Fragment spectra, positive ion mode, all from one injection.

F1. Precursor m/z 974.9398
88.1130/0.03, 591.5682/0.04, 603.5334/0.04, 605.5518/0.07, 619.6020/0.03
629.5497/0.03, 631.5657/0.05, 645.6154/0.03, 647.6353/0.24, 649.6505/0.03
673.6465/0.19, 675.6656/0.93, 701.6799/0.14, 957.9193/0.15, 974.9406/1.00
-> Ion formula probably C63H124NO5+. Retention 12.0 min.
Peak assignments: 591.5682: C39H75O3+; 605.5518: C39H73O4+; 647.6353: C43H83O3+; 673.6465: C45H85O3+; 675.6656: C45H87O3+; 701.6799: C47H89O3+; 957.9193: C63H121O5+ (NH3 lost); 974.9406: C63H124NO5+ (precursor)

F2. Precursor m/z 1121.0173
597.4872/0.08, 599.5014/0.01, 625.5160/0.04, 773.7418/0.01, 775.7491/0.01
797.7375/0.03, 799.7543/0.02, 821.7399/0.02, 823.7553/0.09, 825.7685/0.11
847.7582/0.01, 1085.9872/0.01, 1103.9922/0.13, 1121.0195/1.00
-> C73H134NO6+; most likely C73H130O6 as [M+NH4]+. No structure assigned. Class: Glycerolipids. Estimated probability 0.83. Retention 12.0 min.
Peak assignments: 625.5160: C41H69O4+; 797.7375: C53H97O4+; 799.7543: C53H99O4+; 821.7399: C55H97O4+; 823.7553: C55H99O4+; 825.7685: C55H101O4+; 847.7582: C57H99O4+; 1085.9872: C73H129O5+ (H2O + NH3 lost); 1103.9922: C73H131O6+ (NH3 lost); 1121.0195: C73H134NO6+ (precursor)

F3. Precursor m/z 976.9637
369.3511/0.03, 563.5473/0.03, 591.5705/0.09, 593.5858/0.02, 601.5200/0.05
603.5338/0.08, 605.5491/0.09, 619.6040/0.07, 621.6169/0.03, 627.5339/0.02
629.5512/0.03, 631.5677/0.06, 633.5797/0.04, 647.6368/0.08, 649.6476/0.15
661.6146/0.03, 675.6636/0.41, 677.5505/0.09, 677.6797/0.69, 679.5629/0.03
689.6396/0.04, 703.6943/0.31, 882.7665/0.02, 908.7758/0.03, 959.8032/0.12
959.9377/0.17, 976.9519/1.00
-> Ion formula probably C63H126NO5+. Retention 12.4 min.
Peak assignments: 369.3511: C27H45+; 591.5705: C39H75O3+; 619.6040: C41H79O3+; 621.6169: C41H81O3+; 647.6368: C43H83O3+; 649.6476: C43H85O3+; 675.6636: C45H87O3+; 677.6797: C45H89O3+; 703.6943: C47H91O3+; 959.9377: C63H123O5+ (NH3 lost); 976.9519: C63H126NO5+ (precursor)

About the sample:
Sample origin: Mus musculus
Genotype: wild type
Material: liver
Medium: high fat diet for 10 weeks
Method: QTOF positive mode
Project: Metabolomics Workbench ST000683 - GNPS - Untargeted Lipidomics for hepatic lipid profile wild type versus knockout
